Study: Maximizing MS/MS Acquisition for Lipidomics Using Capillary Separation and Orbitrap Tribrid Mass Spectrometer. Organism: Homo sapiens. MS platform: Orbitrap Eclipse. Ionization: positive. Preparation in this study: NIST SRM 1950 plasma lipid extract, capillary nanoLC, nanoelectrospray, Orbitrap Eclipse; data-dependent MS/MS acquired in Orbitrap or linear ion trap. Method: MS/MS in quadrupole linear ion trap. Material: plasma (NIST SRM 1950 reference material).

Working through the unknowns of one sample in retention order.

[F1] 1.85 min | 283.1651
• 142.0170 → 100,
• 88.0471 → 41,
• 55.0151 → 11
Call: Tentative composition C14H23N2O4+. This scan alone may not settle the call.

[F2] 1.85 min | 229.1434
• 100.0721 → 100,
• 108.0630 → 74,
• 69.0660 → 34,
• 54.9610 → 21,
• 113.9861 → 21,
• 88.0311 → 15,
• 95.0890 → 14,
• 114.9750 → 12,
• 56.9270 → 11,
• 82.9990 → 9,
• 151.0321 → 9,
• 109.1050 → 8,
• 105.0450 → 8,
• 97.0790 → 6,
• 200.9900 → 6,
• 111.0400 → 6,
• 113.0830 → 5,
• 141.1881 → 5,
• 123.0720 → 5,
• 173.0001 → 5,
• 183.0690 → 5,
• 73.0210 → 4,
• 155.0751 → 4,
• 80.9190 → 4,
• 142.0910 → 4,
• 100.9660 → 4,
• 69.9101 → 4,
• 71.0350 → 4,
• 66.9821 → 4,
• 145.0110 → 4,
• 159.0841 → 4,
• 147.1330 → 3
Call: Tentative composition C12H21O4+. This ion alone may not settle the call.

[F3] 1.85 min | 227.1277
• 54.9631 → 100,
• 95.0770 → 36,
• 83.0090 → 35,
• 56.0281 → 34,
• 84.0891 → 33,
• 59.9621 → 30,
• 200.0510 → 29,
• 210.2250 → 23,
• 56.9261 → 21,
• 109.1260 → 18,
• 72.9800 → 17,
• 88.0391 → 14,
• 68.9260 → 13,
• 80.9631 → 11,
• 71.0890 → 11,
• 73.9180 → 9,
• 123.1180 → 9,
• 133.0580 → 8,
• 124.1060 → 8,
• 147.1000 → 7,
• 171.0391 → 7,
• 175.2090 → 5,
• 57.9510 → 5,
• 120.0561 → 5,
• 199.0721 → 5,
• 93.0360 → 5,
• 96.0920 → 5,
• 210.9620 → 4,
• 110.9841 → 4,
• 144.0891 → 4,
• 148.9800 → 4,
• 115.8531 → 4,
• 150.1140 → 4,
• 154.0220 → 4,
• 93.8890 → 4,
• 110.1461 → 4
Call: Tentative composition C12H19O4+. Some main peaks are unassigned, so the spectrum may be mixed.

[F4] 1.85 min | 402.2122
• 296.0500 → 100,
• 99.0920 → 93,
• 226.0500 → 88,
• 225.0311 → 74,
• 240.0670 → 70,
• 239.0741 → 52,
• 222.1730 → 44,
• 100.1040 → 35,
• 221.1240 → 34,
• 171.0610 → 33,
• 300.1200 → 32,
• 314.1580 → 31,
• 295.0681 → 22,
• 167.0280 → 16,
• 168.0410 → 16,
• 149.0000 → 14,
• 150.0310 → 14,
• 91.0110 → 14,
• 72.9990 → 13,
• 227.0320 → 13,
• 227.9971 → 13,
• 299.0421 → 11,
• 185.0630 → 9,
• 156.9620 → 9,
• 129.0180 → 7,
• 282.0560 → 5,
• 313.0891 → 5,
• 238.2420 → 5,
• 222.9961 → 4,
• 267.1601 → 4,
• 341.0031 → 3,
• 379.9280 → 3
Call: Reads as siloxane background ion. This scan alone may not settle the call.

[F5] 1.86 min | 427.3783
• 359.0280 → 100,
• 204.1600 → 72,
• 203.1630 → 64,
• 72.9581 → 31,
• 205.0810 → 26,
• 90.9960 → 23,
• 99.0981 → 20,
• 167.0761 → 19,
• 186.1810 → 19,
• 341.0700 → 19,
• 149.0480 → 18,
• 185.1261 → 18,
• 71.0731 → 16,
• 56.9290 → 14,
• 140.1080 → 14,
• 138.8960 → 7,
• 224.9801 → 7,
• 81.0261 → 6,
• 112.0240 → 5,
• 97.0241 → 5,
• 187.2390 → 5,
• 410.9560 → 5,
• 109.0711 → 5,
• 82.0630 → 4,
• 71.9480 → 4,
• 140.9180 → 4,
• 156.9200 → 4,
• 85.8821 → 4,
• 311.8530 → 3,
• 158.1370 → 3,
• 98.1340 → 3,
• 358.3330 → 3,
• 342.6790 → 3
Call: Tentative composition C26H51O4+. Some main peaks are unassigned, so the spectrum may be mixed.

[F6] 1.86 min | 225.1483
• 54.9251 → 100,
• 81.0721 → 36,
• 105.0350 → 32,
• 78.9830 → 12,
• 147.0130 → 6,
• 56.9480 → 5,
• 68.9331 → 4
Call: Ion formula C13H21O3+; adduct and structure open. This scan alone may not settle the call. Some main peaks are unassigned, so the spectrum may be mixed.

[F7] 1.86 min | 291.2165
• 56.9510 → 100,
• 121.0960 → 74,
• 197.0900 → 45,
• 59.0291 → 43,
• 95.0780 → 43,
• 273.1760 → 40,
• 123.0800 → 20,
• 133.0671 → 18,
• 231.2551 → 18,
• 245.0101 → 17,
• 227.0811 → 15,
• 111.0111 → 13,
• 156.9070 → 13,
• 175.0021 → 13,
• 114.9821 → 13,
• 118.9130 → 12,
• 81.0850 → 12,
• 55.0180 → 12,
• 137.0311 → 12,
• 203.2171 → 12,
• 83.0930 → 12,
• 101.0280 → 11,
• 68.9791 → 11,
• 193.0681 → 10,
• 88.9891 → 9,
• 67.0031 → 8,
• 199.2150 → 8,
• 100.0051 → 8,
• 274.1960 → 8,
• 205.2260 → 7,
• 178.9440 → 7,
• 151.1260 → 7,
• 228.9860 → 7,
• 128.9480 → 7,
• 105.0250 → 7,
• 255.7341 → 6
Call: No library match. Formula: undetermined.

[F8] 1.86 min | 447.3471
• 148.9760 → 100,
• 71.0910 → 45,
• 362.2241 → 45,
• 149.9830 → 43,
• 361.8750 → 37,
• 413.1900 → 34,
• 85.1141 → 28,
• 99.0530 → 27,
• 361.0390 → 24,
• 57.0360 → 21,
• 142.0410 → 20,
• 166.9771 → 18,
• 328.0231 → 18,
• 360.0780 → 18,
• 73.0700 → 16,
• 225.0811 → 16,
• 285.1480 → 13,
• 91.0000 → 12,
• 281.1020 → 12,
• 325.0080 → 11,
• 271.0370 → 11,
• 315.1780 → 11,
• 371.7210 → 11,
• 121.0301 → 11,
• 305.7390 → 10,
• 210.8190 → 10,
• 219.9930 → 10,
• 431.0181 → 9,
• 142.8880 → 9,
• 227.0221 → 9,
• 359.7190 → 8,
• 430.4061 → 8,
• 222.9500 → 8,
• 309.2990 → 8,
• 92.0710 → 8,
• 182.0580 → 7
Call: Tentative composition C28H47O4+. Some main peaks are unassigned, so the spectrum may be mixed.

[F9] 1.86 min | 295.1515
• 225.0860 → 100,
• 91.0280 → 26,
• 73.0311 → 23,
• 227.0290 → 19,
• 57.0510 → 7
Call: Tentative composition C14H24NaO5+. This ion alone may not settle the call. Some main peaks are unassigned, so the spectrum may be mixed.

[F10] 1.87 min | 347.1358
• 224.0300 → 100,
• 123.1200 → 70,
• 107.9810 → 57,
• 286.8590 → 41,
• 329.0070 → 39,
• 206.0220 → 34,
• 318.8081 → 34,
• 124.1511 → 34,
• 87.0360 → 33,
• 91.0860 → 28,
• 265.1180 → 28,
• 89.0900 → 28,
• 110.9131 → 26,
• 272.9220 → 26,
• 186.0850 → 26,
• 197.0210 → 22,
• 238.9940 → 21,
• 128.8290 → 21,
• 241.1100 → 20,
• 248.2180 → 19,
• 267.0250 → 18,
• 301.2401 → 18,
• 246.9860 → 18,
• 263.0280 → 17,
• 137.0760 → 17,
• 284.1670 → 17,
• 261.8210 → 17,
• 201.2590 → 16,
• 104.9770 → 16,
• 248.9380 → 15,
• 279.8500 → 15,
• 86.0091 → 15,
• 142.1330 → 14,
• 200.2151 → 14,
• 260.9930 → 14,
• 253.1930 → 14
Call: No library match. Formula: undetermined.

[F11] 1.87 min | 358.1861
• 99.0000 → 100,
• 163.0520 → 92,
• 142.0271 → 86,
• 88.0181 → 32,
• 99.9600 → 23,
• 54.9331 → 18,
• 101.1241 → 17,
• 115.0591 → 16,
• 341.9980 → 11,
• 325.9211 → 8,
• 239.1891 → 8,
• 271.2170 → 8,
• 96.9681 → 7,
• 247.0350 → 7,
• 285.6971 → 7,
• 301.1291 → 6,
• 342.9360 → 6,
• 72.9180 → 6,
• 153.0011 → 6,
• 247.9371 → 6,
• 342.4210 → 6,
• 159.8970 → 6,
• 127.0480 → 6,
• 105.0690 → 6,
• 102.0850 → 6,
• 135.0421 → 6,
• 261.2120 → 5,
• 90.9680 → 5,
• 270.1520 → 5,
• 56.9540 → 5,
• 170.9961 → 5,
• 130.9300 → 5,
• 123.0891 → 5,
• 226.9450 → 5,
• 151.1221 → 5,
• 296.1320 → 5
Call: Tentative composition C17H28NO7+. This scan alone may not settle the call. Some main peaks are unassigned, so the spectrum may be mixed.

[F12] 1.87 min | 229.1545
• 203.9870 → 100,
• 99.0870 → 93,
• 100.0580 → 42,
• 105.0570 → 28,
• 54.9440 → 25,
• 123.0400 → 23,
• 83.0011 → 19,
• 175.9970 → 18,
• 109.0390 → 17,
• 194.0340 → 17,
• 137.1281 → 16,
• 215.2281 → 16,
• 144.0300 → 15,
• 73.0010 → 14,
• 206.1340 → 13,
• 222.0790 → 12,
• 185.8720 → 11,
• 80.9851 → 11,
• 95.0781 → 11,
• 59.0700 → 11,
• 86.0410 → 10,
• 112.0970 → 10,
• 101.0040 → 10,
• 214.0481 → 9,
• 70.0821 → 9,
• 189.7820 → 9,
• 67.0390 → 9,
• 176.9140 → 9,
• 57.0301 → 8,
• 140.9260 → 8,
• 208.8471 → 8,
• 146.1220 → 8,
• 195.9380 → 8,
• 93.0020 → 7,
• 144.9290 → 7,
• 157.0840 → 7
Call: Tentative composition C11H21N2O3+. This scan alone may not settle the call. Some main peaks are unassigned, so the spectrum may be mixed.

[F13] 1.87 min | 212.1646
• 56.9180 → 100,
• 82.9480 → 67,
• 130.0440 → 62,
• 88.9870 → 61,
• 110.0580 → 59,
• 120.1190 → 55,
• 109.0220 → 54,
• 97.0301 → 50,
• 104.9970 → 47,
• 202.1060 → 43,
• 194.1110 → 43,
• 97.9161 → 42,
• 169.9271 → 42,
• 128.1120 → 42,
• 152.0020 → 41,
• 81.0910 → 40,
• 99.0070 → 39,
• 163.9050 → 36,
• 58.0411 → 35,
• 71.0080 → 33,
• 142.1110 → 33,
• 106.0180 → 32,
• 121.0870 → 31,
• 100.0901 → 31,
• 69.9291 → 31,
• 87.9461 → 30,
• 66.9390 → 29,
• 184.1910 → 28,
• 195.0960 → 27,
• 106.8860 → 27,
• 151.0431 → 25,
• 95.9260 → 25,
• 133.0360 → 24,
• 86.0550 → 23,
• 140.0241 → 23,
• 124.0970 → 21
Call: Tentative composition C12H22NO2+. Some main peaks are unassigned, so the spectrum may be mixed.

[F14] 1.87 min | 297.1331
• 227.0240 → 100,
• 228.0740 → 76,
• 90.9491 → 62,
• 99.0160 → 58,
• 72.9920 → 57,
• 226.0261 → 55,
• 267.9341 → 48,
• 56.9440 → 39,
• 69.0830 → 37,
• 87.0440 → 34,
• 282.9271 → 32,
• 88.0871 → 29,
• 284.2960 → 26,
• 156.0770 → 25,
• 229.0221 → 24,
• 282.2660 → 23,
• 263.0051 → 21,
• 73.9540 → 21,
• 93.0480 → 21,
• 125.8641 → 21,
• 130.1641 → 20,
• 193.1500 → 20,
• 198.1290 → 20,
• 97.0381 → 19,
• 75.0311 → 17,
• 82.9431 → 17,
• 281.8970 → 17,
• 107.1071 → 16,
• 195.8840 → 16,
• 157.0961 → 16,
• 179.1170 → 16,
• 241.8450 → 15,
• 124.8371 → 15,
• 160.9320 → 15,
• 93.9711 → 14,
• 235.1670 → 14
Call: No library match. Formula: undetermined.

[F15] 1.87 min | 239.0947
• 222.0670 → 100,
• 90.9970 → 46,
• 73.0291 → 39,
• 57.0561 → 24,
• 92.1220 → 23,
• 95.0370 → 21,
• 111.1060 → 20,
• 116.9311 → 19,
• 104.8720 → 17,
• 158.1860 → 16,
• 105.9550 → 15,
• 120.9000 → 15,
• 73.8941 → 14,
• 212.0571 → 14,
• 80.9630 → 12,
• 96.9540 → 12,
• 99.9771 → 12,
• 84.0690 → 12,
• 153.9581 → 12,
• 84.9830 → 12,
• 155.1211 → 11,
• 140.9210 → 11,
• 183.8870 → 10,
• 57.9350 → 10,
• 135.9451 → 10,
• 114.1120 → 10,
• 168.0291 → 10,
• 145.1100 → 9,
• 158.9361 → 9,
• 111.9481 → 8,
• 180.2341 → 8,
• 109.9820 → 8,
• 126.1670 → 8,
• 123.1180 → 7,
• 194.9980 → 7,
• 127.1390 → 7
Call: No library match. Formula: undetermined. Precursor loses NH3 to 222.0670.

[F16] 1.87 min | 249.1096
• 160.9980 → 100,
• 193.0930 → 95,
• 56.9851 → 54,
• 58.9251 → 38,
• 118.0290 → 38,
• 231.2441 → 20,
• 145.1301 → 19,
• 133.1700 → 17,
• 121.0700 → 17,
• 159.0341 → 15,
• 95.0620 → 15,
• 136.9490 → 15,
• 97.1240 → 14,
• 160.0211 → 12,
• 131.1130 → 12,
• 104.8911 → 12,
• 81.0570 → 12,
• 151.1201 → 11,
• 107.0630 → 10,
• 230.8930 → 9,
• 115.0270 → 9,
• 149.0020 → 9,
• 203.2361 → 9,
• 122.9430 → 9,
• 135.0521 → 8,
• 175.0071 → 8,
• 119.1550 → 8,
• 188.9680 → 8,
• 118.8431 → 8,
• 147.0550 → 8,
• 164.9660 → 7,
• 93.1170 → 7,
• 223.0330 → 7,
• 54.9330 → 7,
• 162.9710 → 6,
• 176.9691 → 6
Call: Tentative composition C12H18NaO4+. This ion alone may not settle the call. Some main peaks are unassigned, so the spectrum may be mixed.
